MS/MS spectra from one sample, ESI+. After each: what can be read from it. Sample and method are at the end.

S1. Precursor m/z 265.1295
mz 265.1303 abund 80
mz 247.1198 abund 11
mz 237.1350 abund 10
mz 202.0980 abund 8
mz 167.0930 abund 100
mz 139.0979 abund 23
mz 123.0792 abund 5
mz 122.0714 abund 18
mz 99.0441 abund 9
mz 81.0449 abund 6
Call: Low-mass fragments fit 167.0930 C7H11N4O+, 139.0979 C6H11N4+, 122.0714 C6H8N3+, 99.0441 C5H7O2+, 81.0449 C4H5N2+. RT 1.2 min.

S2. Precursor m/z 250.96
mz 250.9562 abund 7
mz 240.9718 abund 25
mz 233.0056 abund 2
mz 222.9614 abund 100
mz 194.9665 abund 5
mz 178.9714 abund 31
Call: Likely inorganic or metal-containing ion. (p = 0.80). RT 1.2 min.

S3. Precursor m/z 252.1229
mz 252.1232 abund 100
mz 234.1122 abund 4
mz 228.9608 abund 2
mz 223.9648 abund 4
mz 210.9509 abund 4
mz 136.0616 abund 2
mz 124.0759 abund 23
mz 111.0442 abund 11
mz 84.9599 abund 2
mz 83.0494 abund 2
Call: Low-mass fragments fit 124.0759 C7H10NO+, 111.0442 C6H7O2+, 83.0494 C5H7O+. RT 1.2 min.

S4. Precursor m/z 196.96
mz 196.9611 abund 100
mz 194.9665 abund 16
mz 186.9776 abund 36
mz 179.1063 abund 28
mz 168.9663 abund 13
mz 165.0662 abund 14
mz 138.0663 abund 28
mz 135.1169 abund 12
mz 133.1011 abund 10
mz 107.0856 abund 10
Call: No annotation. RT 1.2 min.

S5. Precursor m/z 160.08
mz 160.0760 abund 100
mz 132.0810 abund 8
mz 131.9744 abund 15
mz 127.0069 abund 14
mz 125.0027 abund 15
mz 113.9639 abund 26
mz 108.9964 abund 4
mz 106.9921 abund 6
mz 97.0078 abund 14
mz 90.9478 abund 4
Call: No annotation. RT 1.3 min.

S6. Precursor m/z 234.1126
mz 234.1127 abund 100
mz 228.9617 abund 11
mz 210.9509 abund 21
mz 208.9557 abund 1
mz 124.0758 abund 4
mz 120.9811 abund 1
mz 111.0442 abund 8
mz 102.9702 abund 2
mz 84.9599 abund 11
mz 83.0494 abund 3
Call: Low-mass fragments fit 124.0758 C7H10NO+, 111.0442 C6H7O2+, 83.0494 C5H7O+. RT 1.3 min.

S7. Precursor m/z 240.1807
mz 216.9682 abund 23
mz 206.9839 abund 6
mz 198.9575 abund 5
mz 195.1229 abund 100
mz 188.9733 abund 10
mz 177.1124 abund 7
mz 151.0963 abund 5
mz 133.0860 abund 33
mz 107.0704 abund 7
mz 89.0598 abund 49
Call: Low-mass fragments fit 107.0704 C4H11O3+. RT 1.5 min.

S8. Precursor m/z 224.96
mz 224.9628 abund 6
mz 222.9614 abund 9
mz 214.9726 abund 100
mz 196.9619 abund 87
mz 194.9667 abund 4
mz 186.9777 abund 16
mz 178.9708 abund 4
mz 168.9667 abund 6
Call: Likely inorganic or metal-containing ion. (p = 0.80). RT 1.5 min.

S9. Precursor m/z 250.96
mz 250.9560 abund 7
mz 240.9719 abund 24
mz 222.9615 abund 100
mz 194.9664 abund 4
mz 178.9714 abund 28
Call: Likely inorganic or metal-containing ion. (p = 0.80). RT 1.5 min.

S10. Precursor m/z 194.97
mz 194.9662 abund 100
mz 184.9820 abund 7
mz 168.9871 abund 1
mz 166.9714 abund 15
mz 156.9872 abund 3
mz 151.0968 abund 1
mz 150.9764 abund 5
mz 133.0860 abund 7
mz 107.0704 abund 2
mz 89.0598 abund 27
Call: Likely inorganic or metal-containing ion. A better scan would help confirm this. (p = 0.78). RT 1.6 min.

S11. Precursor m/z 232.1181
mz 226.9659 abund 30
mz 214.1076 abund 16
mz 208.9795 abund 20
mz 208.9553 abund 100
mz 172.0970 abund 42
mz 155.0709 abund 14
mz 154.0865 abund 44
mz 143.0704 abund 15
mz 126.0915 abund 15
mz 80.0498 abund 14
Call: Low-mass fragments fit 172.0970 C8H14NO3+, 155.0709 C8H11O3+, 154.0865 C8H12NO2+, 143.0704 C7H11O3+, 126.0915 C7H12NO+, 80.0498 C5H6N+. RT 1.6 min.

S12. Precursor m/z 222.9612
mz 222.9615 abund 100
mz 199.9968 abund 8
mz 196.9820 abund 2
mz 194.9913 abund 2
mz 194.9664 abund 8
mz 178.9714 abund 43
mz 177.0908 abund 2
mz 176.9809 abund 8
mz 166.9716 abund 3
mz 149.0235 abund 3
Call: Likely inorganic or metal-containing ion. (p = 0.80). RT 1.6 min.

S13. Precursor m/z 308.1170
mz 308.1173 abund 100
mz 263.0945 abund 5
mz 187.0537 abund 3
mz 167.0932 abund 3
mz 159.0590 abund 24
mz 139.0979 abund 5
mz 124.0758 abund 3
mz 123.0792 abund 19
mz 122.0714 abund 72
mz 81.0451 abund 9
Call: Low-mass fragments fit 139.0979 C6H11N4+, 122.0714 C6H8N3+, 81.0451 C4H5N2+. RT 1.6 min.

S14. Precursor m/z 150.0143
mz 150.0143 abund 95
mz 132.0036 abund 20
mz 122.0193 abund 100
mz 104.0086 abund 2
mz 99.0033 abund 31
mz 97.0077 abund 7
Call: Not annotated. RT 1.6 min.

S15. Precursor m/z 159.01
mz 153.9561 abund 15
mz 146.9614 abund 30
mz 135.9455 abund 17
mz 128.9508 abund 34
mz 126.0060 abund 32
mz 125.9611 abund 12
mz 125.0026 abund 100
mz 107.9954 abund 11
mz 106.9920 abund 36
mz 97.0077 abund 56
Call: Likely calcium adduct ion: CaC6H5N3+. (p = 0.62). RT 1.7 min.

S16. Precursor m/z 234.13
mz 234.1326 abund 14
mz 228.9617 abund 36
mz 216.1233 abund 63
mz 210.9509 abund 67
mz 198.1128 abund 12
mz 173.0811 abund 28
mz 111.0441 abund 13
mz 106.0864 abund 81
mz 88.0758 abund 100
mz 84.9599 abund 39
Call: Low-mass fragments fit 106.0864 C4H12NO2+. RT 1.7 min.

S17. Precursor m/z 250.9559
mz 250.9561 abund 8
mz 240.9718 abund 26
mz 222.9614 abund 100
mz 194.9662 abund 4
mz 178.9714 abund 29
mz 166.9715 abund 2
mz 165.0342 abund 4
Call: Likely inorganic or metal-containing ion. (p = 0.80). RT 1.8 min.

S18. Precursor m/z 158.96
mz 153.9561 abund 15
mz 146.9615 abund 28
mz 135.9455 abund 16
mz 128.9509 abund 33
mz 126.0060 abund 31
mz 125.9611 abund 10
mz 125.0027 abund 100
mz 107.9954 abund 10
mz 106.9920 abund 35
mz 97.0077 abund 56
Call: Likely inorganic or metal-containing ion. A better scan would help confirm this. (p = 0.78). RT 1.9 min.

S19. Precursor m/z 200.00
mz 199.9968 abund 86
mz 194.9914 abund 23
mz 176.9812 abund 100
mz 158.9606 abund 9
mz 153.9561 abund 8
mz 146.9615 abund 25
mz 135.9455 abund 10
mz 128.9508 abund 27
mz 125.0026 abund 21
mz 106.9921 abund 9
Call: Likely inorganic or metal-containing ion. (p = 0.80). RT 1.9 min.

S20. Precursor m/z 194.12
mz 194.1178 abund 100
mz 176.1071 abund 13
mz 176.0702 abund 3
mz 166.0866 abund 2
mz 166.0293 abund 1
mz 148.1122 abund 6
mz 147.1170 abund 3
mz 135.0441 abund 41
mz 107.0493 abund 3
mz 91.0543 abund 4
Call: Not annotated. RT 2.0 min.

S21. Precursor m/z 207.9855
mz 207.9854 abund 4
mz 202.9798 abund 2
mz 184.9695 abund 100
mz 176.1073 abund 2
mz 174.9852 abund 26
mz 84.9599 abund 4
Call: Likely inorganic or metal-containing ion. (p = 0.80). RT 2.0 min.

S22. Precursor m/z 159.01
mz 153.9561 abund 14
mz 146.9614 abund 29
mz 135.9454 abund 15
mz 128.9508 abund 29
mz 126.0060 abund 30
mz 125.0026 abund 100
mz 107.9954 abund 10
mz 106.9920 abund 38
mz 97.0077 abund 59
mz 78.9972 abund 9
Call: Likely calcium adduct ion: CaC6H5N3+. (p = 0.62). RT 2.1 min.

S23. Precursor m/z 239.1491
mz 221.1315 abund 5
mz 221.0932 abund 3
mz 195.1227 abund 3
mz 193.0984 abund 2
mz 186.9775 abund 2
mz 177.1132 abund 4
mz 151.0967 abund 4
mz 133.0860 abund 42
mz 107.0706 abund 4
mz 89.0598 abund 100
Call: Low-mass fragments fit 133.0860 C6H13O3+, 89.0598 C4H9O2+. RT 2.2 min.

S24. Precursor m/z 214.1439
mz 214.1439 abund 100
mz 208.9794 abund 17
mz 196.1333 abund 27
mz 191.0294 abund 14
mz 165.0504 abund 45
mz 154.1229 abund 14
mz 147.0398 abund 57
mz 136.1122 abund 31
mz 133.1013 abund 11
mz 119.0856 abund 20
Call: Low-mass fragments fit 154.1229 C9H16NO+, 136.1122 C9H14N+. RT 2.2 min.

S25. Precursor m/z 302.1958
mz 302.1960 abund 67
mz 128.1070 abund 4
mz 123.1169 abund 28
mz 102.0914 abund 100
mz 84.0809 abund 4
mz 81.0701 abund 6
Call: Low-mass fragments fit 123.1169 C9H15+, 102.0914 C5H12NO+, 81.0701 C6H9+. RT 2.2 min.

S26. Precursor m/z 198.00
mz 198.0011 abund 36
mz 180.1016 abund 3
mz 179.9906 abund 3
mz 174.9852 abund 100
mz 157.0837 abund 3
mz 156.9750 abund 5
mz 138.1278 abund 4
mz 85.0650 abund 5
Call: Likely inorganic or metal-containing ion. (p = 0.80). RT 2.2 min.

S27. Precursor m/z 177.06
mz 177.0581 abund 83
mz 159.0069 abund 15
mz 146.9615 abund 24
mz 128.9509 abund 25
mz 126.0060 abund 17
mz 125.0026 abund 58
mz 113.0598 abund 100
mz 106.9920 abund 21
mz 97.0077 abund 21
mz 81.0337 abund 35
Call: Low-mass fragments fit 113.0598 C6H9O2+. RT 2.3 min.

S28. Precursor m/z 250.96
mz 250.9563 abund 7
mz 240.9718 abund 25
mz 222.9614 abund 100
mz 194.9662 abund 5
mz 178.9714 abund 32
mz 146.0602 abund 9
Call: Likely inorganic or metal-containing ion. (p = 0.80). RT 2.3 min.

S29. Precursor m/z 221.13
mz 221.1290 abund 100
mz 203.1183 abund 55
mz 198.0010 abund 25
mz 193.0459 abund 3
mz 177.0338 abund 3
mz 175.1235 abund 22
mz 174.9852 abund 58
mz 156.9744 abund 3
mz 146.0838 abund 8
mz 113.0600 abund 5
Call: Low-mass fragments fit 113.0600 C6H9O2+. RT 2.3 min.

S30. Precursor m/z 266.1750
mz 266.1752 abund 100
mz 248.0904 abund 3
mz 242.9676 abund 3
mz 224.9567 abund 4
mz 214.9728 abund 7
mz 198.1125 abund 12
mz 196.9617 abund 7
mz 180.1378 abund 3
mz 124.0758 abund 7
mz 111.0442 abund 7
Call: Low-mass fragments fit 124.0758 C7H10NO+, 111.0442 C6H7O2+. RT 2.3 min.

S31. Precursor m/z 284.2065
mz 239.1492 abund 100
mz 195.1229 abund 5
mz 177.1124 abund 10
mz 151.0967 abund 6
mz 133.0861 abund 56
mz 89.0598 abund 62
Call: Not annotated. RT 2.4 min.

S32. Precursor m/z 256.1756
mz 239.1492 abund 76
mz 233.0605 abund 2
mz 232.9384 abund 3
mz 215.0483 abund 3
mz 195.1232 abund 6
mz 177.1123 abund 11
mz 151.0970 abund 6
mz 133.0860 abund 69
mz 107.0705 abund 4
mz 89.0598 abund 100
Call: No confident match or formula. RT 2.4 min.

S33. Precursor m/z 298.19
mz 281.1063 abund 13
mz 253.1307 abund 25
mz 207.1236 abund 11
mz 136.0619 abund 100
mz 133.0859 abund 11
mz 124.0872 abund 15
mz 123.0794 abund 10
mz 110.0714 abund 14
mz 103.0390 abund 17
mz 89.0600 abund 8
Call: Low-mass fragments fit 124.0872 C6H10N3+, 110.0714 C5H8N3+, 89.0600 C4H9O2+. RT 2.4 min.

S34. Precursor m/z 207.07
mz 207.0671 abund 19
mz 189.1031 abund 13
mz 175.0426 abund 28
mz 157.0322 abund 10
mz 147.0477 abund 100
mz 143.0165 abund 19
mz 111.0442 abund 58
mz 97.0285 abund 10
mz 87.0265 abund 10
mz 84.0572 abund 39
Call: No confident match or formula. RT 2.4 min.

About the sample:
Mass spectrometer: Q-Exactive
Preparation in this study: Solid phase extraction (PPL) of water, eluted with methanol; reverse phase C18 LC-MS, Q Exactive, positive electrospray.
Sample metadata: extract: filtered (DOM); run type: medium control; material: culture dissolved organic matter
Study: Pseudonitzschia Metabolomes
Repository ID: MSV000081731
